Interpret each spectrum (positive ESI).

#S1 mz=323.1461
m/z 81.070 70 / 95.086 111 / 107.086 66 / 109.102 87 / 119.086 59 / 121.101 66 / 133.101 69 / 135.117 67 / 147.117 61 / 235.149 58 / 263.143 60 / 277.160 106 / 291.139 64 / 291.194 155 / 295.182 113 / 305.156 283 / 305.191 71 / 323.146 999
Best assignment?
Tentative composition C15H24NaO6+. This scan alone may not settle the call. Eluted at 18.4 min.

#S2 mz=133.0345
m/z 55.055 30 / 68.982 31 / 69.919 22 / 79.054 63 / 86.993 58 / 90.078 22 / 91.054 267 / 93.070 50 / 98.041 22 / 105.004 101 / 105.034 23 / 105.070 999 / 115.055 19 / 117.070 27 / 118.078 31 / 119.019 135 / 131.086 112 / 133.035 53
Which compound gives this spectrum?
Probably not a sample metabolite as such: magnesium adduct ion, MgC3H9O4+. This scan alone may not settle the call. Eluted at 18.4 min.

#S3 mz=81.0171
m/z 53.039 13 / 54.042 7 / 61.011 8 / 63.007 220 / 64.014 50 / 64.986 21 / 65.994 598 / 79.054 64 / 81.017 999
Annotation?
Precursor loses H2O to 63.007. Formula: undetermined. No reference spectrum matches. Eluted at 18.4 min.

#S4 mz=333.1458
m/z 81.070 45 "C6H9+" / 91.054 31 "C7H7+" / 95.086 59 "C7H11+" / 107.086 31 "C8H11+" / 109.101 52 "C8H13+" / 121.101 38 "C9H13+" / 123.117 40 "C9H15+" / 133.102 33 "C10H13+" / 135.117 34 "C10H15+" / 269.190 41 / 273.185 38 / 287.201 82 / 297.186 37 / 301.179 45 / 315.140 52 / 315.195 122 / 315.232 52 / 333.147 999 "C20H22NaO3+ precursor"
Which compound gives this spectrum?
The ion is C20H22NaO3+. Another ion of the same compound would help confirm this. Eluted at 18.4 min.

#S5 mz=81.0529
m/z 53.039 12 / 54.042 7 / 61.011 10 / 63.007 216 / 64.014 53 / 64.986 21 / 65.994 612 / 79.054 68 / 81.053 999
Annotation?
Tentative composition C5H6N+. What was isolated is the M+1 isotope of that ion. Eluted at 18.4 min.

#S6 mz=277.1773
m/z 95.086 67 "C7H11+" / 107.086 56 "C8H11+" / 109.101 56 "C8H13+" / 121.101 61 "C9H13+" / 133.102 77 "C10H13+" / 135.117 57 "C10H15+" / 147.117 63 "C11H15+" / 161.133 51 "C12H17+" / 175.148 54 "C13H19+" / 213.164 50 / 217.122 53 / 231.175 70 / 245.118 193 / 245.153 61 / 259.133 102 / 259.169 119 / 259.206 73 / 277.178 999 "C15H26NaO3+ precursor"
Identity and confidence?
Ion C15H26NaO3+, likely [M+Na]+ of C15H26O3; structure open. Eluted at 18.5 min.

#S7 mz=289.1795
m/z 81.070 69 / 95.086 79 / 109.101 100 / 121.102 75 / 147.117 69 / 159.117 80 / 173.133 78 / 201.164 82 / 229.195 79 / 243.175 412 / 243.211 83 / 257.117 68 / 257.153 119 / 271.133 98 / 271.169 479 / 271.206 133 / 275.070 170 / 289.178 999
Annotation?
Precursor loses H2O to 271.169, CH4O to 257.153, CH2O2 to 243.175. Fragments with one fitting formula: 173.133 C13H17+, 159.117 C12H15+, 147.117 C11H15+, 121.102 C9H13+, 109.101 C8H13+, 95.086 C7H11+, 81.070 C6H9+. Formula: undetermined. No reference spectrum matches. Eluted at 18.5 min.

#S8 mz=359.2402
m/z 69.070 14 "C5H9+" / 81.070 15 "C6H9+" / 95.086 27 "C7H11+" / 107.086 19 "C8H11+" / 109.101 20 "C8H13+" / 121.101 15 "C9H13+" / 133.101 16 "C10H13+" / 147.117 17 "C11H15+" / 299.203 23 / 313.217 18 / 323.200 13 / 327.195 19 / 341.154 21 / 341.174 17 / 341.210 54 / 341.248 17 / 345.207 15 / 359.241 999 "C17H36NaO6+ precursor"
Which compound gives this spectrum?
Ion C17H36NaO6+, likely [M+Na]+ of C17H36O6; structure open. Another ion of the same compound would help confirm this. Eluted at 18.5 min.

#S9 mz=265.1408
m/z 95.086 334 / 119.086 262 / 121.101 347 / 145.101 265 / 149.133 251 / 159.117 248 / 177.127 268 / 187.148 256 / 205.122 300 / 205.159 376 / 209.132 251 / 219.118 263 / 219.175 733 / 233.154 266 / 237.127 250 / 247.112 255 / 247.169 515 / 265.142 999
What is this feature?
Tentative composition C13H22NaO4+. The call may need more than this one scan. Eluted at 18.5 min.

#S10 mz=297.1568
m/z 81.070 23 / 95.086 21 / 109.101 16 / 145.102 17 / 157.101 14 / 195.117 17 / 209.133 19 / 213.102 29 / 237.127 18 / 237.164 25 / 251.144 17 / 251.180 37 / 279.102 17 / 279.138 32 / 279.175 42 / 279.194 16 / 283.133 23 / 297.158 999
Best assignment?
Tentative composition C16H22N2NaO2+. Another ion of the same compound would help confirm this. Eluted at 18.5 min.

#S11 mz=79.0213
m/z 61.011 219 "C2H5S+ (loss of H2O)" / 62.019 54 / 62.990 23 / 63.998 633 / 79.021 999 "C2H7OS+ precursor"
What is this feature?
Best structure, with high confidence: Dimethyl sulfoxide, C[S+](C)[O-] (C2H6OS, [M+H]+). Eluted at 18.5 min.
Structure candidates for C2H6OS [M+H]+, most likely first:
  Dimethyl sulfoxide, C[S+](C)[O-] 90%
  not listed 10%

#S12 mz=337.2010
m/z 81.070 210 "C6H9+" / 91.055 213 "C7H7+" / 95.086 290 "C7H11+" / 109.101 260 "C8H13+" / 121.101 239 "C9H13+" / 133.101 193 "C10H13+" / 145.102 170 "C11H13+" / 149.133 176 "C11H17+" / 161.133 170 "C12H17+" / 185.133 193 "C14H17+" / 193.102 168 / 291.177 262 / 309.186 177 / 319.132 234 / 319.171 999 / 319.207 169 / 320.087 317 / 337.199 648 "C19H29O5+ precursor"
Best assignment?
Tentative composition C19H29O5+. The call may need more than this one scan. Eluted at 18.5 min.

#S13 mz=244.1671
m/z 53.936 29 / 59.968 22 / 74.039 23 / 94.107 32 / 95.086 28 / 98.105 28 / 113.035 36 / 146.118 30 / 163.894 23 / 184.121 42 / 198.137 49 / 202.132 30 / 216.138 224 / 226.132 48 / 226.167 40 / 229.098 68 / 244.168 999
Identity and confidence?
Fragments with one fitting formula: 146.118 C7H16NO2+, 113.035 C4H5N2O2+, 95.086 C7H11+. Formula: undetermined. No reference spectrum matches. Eluted at 18.5 min.

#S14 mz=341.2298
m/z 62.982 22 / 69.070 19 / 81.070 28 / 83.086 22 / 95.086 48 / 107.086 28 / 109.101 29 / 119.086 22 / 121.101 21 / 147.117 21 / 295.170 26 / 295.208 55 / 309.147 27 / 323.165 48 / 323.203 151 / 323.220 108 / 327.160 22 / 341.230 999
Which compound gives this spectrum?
Precursor loses H2O to 323.220. Fragments with one fitting formula: 147.117 C11H15+, 121.101 C9H13+, 119.086 C9H11+, 109.101 C8H13+, 107.086 C8H11+, 95.086 C7H11+, 83.086 C6H11+, 81.070 C6H9+, 69.070 C5H9+. Formula: undetermined. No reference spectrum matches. Eluted at 18.5 min.

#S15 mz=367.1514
m/z 69.070 23 "C5H9+" / 81.070 35 "C6H9+" / 95.086 46 "C7H11+" / 107.086 22 "C8H11+" / 109.101 45 "C8H13+" / 121.101 31 "C9H13+" / 123.117 24 "C9H15+" / 133.101 29 "C10H13+" / 147.117 24 "C11H15+" / 285.074 26 "C14H14NaO5+ (loss of C6H10)" / 309.148 23 / 321.185 28 / 321.224 33 / 335.166 31 / 349.142 31 "C20H22NaO4+ (loss of H2O)" / 349.180 52 / 349.217 65 / 367.152 999 "C20H24NaO5+ precursor"
Best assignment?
Ion C20H24NaO5+, likely [M+Na]+ of C20H24O5; structure open. Eluted at 18.5 min.

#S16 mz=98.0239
m/z 53.003 104 "C3HO+ (loss of CH3NO)" / 70.029 896 "C3H4NO+ (loss of CO)" / 70.065 11 / 80.013 22 / 98.024 999 "C4H4NO2+ precursor"
What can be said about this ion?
Ion C4H4NO2+, likely [M+H]+ of C4H3NO2; structure open. Eluted at 18.5 min.
Structure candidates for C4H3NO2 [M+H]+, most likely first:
  Maleimide, O=C1C=CC(=O)N1 39%
  5-iminofuran-2-one, N=C1C=CC(=O)O1 9%
  3-iminocyclobutane-1,2-dione, N=C1CC(=O)C1=O 7%
  1H-pyrrole-2,3-dione, O=C1C=CNC1=O 6%
  3-iminofuran-2-one, N=C1C=COC1=O 3%
  not listed 36%

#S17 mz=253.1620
m/z 57.070 31 "C4H9+" / 81.070 30 "C6H9+" / 95.086 48 "C7H11+" / 98.984 52 / 105.070 66 "C8H9+" / 107.086 28 "C8H11+" / 109.101 35 "C8H13+" / 119.086 274 "C9H11+" / 121.101 32 "C9H13+" / 123.117 33 "C9H15+" / 133.101 35 "C10H13+" / 137.133 24 "C10H17+" / 147.117 56 "C11H15+" / 197.133 33 / 203.180 108 "C15H23+ (loss of H2OS)" / 211.148 30 / 235.149 37 / 253.162 999 "C15H25OS+ precursor"
Best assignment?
Tentative composition C15H25OS+. This scan alone may not settle the call. Eluted at 18.5 min.

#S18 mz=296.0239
m/z 214.042 118 "C13H9ClN+ (loss of CH3ClO2)" / 215.050 999 "C13H10ClN+•" / 250.019 312 "C13H10Cl2N+ (loss of CH2O2)"
Annotation?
Likely Diclofenac, O=C(O)Cc1ccccc1Nc1c(Cl)cccc1Cl (C14H11Cl2NO2, [M+H]+). Likely class: Benzene and substituted derivatives. Eluted at 18.6 min.
Structure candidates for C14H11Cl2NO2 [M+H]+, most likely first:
  Diclofenac, O=C(O)Cc1ccccc1Nc1c(Cl)cccc1Cl 80%
  2-[3-amino-2-(2,6-dichlorophenyl)phenyl]acetic acid, Nc1cccc(CC(=O)O)c1-c1c(Cl)cccc1Cl 5%
  not listed 15%

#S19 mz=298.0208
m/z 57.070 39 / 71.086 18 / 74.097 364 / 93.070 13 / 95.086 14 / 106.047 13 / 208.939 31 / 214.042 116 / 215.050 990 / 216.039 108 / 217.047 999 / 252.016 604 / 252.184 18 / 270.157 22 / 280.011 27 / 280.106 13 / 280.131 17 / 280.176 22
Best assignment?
Tentative composition C14H12Cl2NO2+. What was isolated is the M+2 isotope of that ion. Eluted at 18.6 min.

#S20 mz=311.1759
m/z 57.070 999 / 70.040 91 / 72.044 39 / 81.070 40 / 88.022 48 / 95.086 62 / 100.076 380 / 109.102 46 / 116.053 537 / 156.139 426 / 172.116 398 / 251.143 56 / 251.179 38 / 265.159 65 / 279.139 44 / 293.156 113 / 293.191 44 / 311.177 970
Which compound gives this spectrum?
Fragments with one fitting formula: 156.139 C9H18NO+, 100.076 C5H10NO+, 95.086 C7H11+, 70.040 C2H4N3+, 57.070 C4H9+. Formula: undetermined. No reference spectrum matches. Eluted at 18.6 min.

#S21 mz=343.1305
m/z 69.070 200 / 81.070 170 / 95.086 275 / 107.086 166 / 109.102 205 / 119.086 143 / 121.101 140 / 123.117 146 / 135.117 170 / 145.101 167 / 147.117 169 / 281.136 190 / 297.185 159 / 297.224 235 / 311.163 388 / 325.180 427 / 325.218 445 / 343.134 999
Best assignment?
Tentative composition C18H24KO4+. Another ion of the same compound would help confirm this. Eluted at 18.6 min.

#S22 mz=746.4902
m/z 57.034 27 / 59.049 887 "C3H7O+" / 85.065 17 / 87.044 13 / 89.060 27 / 91.076 14 / 99.081 16 / 101.096 11 / 103.076 200 "C5H11O2+" / 115.075 18 / 117.055 108 "C5H9O3+" / 117.091 106 "C6H13O2+" / 131.071 999 "C6H11O3+" / 175.133 24 / 189.113 20
What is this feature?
Tentative composition C35H72NO15+. Eluted at 18.6 min.

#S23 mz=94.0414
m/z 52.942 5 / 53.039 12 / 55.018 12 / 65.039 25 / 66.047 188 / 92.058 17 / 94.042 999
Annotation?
Precursor loses CO to 66.047. Fragments with one fitting formula: 65.039 C5H5+, 55.018 C3H3O+, 53.039 C4H5+. Formula: undetermined. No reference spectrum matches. Eluted at 18.7 min.

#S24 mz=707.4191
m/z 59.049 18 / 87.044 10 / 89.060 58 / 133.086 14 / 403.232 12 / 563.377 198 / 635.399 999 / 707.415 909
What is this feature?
Fragments with one fitting formula: 89.060 C4H9O2+. Candidate ion formulas, none certain: C33H64NaO14+ (100% of fragment height); C35H63O14+ (100% of fragment height). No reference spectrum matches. Eluted at 18.7 min.

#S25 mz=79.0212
m/z 61.011 219 "C2H5S+ (loss of H2O)" / 62.019 56 / 62.990 22 / 63.998 656 / 79.021 999 "C2H7OS+ precursor"
What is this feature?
Best structure, with high confidence: Dimethyl sulfoxide, C[S+](C)[O-] (C2H6OS, [M+H]+). Eluted at 18.7 min.
Structure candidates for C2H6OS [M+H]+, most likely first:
  Dimethyl sulfoxide, C[S+](C)[O-] 90%
  not listed 10%

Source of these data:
Instrument: Q Exactive HF
Sample metadata: setting: river, Luxembourg monitoring; extract: solid-phase extraction (HLB disk), acetonitrile/water 10:90; method: LC-HRMS Q Exactive HF, positive mode; material: river surface water
Data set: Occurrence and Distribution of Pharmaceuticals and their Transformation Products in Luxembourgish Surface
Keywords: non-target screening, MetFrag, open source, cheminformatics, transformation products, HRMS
